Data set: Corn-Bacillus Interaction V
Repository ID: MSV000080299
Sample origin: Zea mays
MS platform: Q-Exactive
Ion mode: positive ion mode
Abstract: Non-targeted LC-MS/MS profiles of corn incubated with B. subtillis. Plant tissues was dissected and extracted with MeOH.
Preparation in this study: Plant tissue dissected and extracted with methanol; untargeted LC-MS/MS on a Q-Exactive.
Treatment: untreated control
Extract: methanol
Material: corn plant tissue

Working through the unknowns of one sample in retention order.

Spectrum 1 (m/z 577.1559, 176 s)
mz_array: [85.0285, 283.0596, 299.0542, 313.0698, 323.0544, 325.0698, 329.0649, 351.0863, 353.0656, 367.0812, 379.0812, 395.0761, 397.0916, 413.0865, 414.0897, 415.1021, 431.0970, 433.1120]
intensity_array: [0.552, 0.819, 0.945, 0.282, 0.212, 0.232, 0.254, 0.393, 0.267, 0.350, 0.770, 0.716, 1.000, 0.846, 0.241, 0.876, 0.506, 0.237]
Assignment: Likely formula C27H28O14 ([M+H]+, ion C27H29O14+). Class: Flavonoids.
Peak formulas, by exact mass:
  m/z 85.0285 C4H5O2+
  m/z 283.0596 C16H11O5+
  m/z 299.0542 C16H11O6+
  m/z 313.0698 C17H13O6+
  m/z 323.0544 C18H11O6+
  m/z 325.0698 C18H13O6+
  m/z 329.0649 C17H13O7+
  m/z 351.0863 C20H15O6+
  m/z 353.0656 C19H13O7+
  m/z 367.0812 C20H15O7+
  m/z 379.0812 C21H15O7+
  m/z 395.0761 C21H15O8+
  m/z 397.0916 C21H17O8+
  m/z 413.0865 C21H17O9+
  m/z 415.1021 C21H19O9+
  m/z 431.0970 C21H19O10+
  m/z 433.1120 C21H21O10+

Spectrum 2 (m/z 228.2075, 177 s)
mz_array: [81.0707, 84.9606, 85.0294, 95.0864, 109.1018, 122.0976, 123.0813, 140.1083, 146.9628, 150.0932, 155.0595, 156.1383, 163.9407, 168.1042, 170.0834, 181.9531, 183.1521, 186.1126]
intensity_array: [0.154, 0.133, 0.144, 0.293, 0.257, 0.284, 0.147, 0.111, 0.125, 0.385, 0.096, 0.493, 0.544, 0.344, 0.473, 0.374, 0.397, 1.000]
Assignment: Tentative composition C12H26N3O+. This scan alone may not settle the call.

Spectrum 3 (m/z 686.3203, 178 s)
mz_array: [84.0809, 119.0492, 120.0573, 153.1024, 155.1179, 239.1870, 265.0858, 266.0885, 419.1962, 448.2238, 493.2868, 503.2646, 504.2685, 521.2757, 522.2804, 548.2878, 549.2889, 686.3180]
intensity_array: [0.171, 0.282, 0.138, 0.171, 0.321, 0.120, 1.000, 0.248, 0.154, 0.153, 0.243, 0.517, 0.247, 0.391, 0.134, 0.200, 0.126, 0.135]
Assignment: By mass alone: 84.0809 C5H10N+. No confident formula. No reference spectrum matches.

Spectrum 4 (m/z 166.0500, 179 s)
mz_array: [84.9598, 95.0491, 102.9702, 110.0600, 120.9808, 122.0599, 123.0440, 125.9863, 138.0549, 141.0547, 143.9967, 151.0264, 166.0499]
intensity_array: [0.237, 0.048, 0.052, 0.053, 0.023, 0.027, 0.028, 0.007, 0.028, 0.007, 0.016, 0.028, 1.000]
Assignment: Probably not a sample metabolite as such: calcium adduct ion, CaC2H12N3O3+.

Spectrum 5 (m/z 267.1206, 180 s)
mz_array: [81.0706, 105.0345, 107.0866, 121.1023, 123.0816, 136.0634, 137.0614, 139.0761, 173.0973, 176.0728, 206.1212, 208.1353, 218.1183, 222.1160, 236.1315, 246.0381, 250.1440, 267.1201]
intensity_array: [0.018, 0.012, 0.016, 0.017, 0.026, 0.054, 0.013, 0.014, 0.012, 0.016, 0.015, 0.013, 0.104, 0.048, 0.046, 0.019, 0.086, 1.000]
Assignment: Tentative composition C12H20NaO5+. This scan alone may not settle the call.

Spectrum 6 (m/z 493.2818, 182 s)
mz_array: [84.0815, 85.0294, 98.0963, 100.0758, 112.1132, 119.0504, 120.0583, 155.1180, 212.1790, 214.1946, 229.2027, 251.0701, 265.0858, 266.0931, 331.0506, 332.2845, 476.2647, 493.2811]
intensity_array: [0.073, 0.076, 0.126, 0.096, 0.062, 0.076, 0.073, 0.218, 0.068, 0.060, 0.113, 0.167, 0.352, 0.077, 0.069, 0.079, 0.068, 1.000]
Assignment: [M+H]+ of C28H36N4O4; a weak lead is O=C1C2c3cc(ccc3OC2c2ccc(O)cc2)C2CC(O)=NCCCN1CCCCNCCCN2 or something close to it. Class: 2-arylbenzofuran flavonoids.
Possible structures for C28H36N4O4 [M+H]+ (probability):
  O=C1C2c3cc(ccc3OC2c2ccc(O)cc2)C2CC(O)=NCCCN1CCCCNCCCN2 (38%)
  O=C1CC2NCCCNCCCCN(CCCN1)C(=O)C=Cc1ccc(O)c(c1)Oc1ccc2cc1 (10%)
  O=C1CC2NCCCNCCCCN(CCCN1)C(=O)C1c3c(cccc32)OC1c1ccc(O)cc1 (5%)
  other (47%)
Peak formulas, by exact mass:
  m/z 84.0815 C5H10N+
  m/z 85.0294 C4H5O2+
  m/z 98.0963 C6H12N+
  m/z 100.0758 C5H10NO+
  m/z 155.1180 C8H15N2O+
  m/z 229.2027 C11H25N4O+
  m/z 251.0701 C16H11O3+
  m/z 265.0858 C17H13O3+
  m/z 266.0931 C15H12N3O2+
  m/z 493.2811 C28H37N4O4+ (precursor)

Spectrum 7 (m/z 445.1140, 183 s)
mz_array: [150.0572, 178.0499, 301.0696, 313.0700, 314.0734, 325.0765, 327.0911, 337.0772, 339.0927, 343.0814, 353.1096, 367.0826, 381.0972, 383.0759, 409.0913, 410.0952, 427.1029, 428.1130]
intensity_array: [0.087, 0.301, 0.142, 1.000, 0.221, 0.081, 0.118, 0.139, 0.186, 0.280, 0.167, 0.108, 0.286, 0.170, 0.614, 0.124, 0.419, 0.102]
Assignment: Likely formula C22H20O10 ([M+H]+, ion C22H21O10+). Class: Flavonoids.
Peak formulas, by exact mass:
  m/z 301.0696 C16H13O6+
  m/z 313.0700 C17H13O6+
  m/z 343.0814 C18H15O7+
  m/z 367.0826 C20H15O7+ loss of C2H6O3
  m/z 381.0972 C21H17O7+ loss of CH2O2 + H2O
  m/z 383.0759 C20H15O8+ loss of C2H6O2
  m/z 409.0913 C22H17O8+ loss of 2 H2O
  m/z 427.1029 C22H19O9+ loss of H2O
  m/z 428.1130 C22H20O9+•

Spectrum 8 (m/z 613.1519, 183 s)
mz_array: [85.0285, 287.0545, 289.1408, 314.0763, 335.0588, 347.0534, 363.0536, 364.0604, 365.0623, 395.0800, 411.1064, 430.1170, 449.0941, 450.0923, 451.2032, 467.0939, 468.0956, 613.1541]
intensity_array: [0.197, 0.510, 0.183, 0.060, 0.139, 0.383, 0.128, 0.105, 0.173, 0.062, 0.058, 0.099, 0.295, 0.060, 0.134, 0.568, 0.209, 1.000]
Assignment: Likely formula C28H30O14 ([M+Na]+, ion C28H30NaO14+).
Peak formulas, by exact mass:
  m/z 85.0285 C4H5O2+
  m/z 287.0545 C15H11O6+
  m/z 289.1408 C15H22NaO4+
  m/z 314.0763 C15H15NaO6+•
  m/z 365.0623 C18H14NaO7+
  m/z 449.0941 C17H21O14+
  m/z 450.0923 C22H19NaO9+•
  m/z 467.0939 C22H20NaO10+
  m/z 613.1541 C28H30NaO14+ (precursor)

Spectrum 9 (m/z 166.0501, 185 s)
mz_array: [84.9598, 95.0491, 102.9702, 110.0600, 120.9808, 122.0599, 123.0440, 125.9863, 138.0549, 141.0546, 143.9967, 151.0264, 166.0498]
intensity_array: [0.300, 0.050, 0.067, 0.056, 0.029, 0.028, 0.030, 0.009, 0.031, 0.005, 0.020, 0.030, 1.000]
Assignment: Probably not a sample metabolite as such: calcium adduct ion, CaC2H12N3O3+.

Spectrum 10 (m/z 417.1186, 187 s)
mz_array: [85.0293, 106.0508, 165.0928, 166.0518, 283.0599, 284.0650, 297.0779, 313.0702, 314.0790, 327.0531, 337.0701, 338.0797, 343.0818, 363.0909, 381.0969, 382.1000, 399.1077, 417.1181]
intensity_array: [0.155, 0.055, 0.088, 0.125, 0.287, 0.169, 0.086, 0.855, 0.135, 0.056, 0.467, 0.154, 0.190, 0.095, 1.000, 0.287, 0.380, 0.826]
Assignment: [M+H]+ of C21H20O9; a weak lead is CC1OC(c2c(O)cc(O)c3c(=O)cc(-c4ccc(O)cc4)oc23)C(O)C(O)C1O or something close to it. Class: Flavonoids.
Possible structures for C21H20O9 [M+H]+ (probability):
  CC1OC(c2c(O)cc(O)c3c(=O)cc(-c4ccc(O)cc4)oc23)C(O)C(O)C1O (28%)
  other (72%)
Peak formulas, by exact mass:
  m/z 85.0293 C4H5O2+
  m/z 283.0599 C16H11O5+
  m/z 313.0702 C17H13O6+
  m/z 314.0790 C17H14O6+•
  m/z 337.0701 C19H13O6+ loss of C2H8O3
  m/z 338.0797 C19H14O6+•
  m/z 343.0818 C18H15O7+ loss of C3H6O2
  m/z 381.0969 C21H17O7+ loss of 2 H2O
  m/z 399.1077 C21H19O8+ loss of H2O
  m/z 417.1181 C21H21O9+ (precursor)

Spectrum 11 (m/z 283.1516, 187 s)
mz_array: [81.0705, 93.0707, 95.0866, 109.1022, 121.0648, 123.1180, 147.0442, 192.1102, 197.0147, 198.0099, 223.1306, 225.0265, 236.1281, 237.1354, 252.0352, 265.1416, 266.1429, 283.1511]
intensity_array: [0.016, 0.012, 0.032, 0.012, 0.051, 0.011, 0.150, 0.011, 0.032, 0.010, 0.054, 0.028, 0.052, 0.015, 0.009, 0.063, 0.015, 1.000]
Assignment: Likely formula C13H24O5 ([M+Na]+, ion C13H24NaO5+).

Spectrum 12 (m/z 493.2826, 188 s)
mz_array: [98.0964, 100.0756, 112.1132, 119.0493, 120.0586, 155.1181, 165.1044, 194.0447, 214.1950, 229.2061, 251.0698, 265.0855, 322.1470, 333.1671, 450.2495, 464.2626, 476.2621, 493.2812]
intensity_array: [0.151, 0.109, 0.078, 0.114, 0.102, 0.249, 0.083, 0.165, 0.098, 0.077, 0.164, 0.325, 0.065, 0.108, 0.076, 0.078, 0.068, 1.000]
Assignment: [M+H]+ of C28H36N4O4; a weak lead is O=C1C2c3cc(ccc3OC2c2ccc(O)cc2)C2CC(O)=NCCCN1CCCCNCCCN2 or something close to it.
Possible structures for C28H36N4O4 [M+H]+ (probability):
  O=C1C2c3cc(ccc3OC2c2ccc(O)cc2)C2CC(O)=NCCCN1CCCCNCCCN2 (35%)
  O=C1CC2NCCCNCCCCN(CCCN1)C(=O)C=Cc1ccc(O)c(c1)Oc1ccc2cc1 (12%)
  O=C1CC2NCCCNCCCCN(CCCN1)C(=O)C1c3c(cccc32)OC1c1ccc(O)cc1 (11%)
  O=C1CC2NCCCCNCCCN(CCCN1)C(=O)C1c3cc2ccc3OC1c1ccc(O)cc1 (6%)
  other (36%)
Peak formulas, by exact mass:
  m/z 98.0964 C6H12N+
  m/z 100.0756 C5H10NO+
  m/z 119.0493 C8H7O+
  m/z 155.1181 C8H15N2O+
  m/z 194.0447 C9H8NO4+
  m/z 251.0698 C16H11O3+
  m/z 265.0855 C17H13O3+
  m/z 333.1671 C17H23N3O4+•
  m/z 450.2495 C27H34N2O4+•
  m/z 493.2812 C28H37N4O4+ (precursor)

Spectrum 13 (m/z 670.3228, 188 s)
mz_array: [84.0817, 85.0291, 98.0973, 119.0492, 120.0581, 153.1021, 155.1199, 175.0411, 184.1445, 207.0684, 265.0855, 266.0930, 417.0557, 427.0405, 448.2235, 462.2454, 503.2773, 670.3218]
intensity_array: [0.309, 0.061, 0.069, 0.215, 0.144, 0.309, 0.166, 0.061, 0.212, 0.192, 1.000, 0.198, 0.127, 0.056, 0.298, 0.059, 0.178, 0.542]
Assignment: By mass alone: 98.0973 C6H12N+, 85.0291 C4H5O2+, 84.0817 C5H10N+. No confident formula. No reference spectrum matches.

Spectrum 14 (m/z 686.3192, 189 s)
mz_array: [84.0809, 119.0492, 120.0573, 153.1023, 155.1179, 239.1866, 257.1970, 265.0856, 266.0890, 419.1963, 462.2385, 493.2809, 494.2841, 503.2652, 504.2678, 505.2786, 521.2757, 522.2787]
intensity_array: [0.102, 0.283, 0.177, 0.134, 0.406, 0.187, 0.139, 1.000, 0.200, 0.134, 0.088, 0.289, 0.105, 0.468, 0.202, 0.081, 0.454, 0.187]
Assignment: By mass alone: 84.0809 C5H10N+. No confident formula. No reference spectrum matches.

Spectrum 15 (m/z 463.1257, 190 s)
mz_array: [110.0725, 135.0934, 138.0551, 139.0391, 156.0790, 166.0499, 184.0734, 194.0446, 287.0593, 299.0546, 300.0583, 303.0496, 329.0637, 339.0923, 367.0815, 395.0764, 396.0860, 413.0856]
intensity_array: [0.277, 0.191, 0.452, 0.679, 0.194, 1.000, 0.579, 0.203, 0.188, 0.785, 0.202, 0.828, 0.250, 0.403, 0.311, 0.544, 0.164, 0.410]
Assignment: No confident formula. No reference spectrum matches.

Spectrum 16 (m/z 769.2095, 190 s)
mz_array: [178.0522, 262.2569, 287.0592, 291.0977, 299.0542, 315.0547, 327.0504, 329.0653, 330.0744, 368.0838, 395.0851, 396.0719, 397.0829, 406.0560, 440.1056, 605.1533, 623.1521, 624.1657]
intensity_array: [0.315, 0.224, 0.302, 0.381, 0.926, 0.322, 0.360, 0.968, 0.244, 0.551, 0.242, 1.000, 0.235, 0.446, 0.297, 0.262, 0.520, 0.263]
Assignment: Mass differences fit C6H10O4 to 623.1521. No confident formula. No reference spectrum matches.

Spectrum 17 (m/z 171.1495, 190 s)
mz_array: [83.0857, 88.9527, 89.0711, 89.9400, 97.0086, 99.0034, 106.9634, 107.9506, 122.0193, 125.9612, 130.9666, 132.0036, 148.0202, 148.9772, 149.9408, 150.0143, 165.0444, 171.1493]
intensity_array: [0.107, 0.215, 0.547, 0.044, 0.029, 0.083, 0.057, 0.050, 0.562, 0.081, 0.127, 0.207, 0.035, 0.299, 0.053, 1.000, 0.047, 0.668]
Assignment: Tentative composition C9H19N2O+. The call may need more than this one scan. Much of the strong signal is not assigned to this ion.

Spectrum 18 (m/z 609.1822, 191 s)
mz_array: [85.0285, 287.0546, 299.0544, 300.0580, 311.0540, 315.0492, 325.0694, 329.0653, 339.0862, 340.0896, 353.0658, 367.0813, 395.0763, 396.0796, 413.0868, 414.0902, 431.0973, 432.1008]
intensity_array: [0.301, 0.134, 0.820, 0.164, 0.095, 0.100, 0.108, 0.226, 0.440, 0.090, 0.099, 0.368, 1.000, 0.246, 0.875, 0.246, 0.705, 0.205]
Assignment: Likely formula C28H32O15 ([M+H]+, ion C28H33O15+).
Peak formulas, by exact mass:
  m/z 85.0285 C4H5O2+
  m/z 287.0546 C15H11O6+
  m/z 299.0544 C16H11O6+
  m/z 311.0540 C17H11O6+
  m/z 315.0492 C16H11O7+
  m/z 325.0694 C18H13O6+
  m/z 329.0653 C17H13O7+
  m/z 339.0862 C19H15O6+
  m/z 353.0658 C19H13O7+
  m/z 367.0813 C20H15O7+
  m/z 413.0868 C21H17O9+
  m/z 431.0973 C21H19O10+

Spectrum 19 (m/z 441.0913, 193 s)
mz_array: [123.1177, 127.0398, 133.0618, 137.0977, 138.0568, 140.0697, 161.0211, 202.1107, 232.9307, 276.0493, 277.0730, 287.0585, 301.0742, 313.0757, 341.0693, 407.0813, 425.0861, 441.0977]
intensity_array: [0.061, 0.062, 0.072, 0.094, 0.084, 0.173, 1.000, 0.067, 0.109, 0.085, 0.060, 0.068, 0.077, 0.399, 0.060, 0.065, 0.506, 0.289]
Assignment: By mass alone: 127.0398 C6H7O3+, 123.1177 C9H15+. No confident formula. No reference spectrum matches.

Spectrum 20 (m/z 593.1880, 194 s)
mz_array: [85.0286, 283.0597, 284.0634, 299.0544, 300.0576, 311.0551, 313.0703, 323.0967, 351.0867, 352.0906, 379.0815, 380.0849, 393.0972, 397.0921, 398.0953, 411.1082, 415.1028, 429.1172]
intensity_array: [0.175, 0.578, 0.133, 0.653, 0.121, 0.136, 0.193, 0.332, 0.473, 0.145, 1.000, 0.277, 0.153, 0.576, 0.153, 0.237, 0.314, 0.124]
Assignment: Likely formula C28H32O14 ([M+H]+, ion C28H33O14+).
Peak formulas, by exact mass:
  m/z 85.0286 C4H5O2+
  m/z 283.0597 C16H11O5+
  m/z 299.0544 C16H11O6+
  m/z 311.0551 C17H11O6+
  m/z 313.0703 C17H13O6+
  m/z 323.0967 C12H19O10+
  m/z 351.0867 C20H15O6+
  m/z 397.0921 C21H17O8+
  m/z 411.1082 C22H19O8+
  m/z 415.1028 C21H19O9+
  m/z 429.1172 C22H21O9+

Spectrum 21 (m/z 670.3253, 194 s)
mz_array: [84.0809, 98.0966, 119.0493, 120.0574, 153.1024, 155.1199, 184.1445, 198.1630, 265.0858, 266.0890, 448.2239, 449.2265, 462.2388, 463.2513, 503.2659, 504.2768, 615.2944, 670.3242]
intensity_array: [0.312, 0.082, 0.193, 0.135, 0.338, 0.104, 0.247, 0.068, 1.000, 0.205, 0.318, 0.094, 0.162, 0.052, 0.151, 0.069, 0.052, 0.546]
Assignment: By mass alone: 98.0966 C6H12N+, 84.0809 C5H10N+. Formula candidates: C42H44N3O5+ (score 0.23, explains 90%). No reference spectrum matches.

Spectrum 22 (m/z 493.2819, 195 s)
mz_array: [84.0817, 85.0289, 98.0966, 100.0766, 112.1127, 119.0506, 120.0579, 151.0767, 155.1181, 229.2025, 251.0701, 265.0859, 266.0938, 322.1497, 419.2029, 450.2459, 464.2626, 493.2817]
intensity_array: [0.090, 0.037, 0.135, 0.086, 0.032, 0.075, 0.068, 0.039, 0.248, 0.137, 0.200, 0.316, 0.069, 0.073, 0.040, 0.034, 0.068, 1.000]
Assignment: [M+H]+ of C28H36N4O4; a weak lead is O=C1C2c3cc(ccc3OC2c2ccc(O)cc2)C2CC(O)=NCCCN1CCCCNCCCN2 or something close to it.
Possible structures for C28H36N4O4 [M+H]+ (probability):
  O=C1C2c3cc(ccc3OC2c2ccc(O)cc2)C2CC(O)=NCCCN1CCCCNCCCN2 (35%)
  O=C1CC2NCCCNCCCCN(CCCN1)C(=O)C=Cc1ccc(O)c(c1)Oc1ccc2cc1 (12%)
  O=C1CC2NCCCNCCCCN(CCCN1)C(=O)C1c3c(cccc32)OC1c1ccc(O)cc1 (11%)
  O=C1CC2NCCCCNCCCN(CCCN1)C(=O)C1c3cc2ccc3OC1c1ccc(O)cc1 (6%)
  other (36%)
Peak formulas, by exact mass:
  m/z 84.0817 C5H10N+
  m/z 85.0289 C4H5O2+
  m/z 98.0966 C6H12N+
  m/z 100.0766 C5H10NO+
  m/z 112.1127 C7H14N+
  m/z 120.0579 C8H8O+•
  m/z 155.1181 C8H15N2O+
  m/z 229.2025 C11H25N4O+
  m/z 251.0701 C16H11O3+
  m/z 265.0859 C17H13O3+
  m/z 493.2817 C28H37N4O4+ (precursor)

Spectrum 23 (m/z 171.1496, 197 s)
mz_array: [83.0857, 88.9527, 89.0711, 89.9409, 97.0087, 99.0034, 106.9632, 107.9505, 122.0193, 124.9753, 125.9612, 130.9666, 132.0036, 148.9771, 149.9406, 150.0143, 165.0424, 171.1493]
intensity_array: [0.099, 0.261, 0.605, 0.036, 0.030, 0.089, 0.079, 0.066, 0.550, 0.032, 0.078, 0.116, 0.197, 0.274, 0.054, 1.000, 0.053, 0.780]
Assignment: Tentative composition C9H19N2O+. The call may need more than this one scan. Much of the strong signal is not assigned to this ion.

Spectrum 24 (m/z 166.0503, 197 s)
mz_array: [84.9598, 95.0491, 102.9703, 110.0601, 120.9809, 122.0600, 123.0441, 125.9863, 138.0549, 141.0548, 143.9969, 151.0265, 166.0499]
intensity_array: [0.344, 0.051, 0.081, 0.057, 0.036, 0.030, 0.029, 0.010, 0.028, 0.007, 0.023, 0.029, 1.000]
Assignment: Probably not a sample metabolite as such: calcium adduct ion, CaC2H12N3O3+.

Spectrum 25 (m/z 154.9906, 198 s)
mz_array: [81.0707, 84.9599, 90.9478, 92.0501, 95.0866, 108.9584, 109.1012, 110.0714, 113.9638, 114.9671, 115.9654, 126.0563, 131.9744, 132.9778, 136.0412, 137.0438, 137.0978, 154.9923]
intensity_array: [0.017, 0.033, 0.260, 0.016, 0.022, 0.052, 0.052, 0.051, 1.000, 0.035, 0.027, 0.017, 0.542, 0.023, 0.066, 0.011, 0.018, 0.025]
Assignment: Reads as inorganic or metal-containing ion.
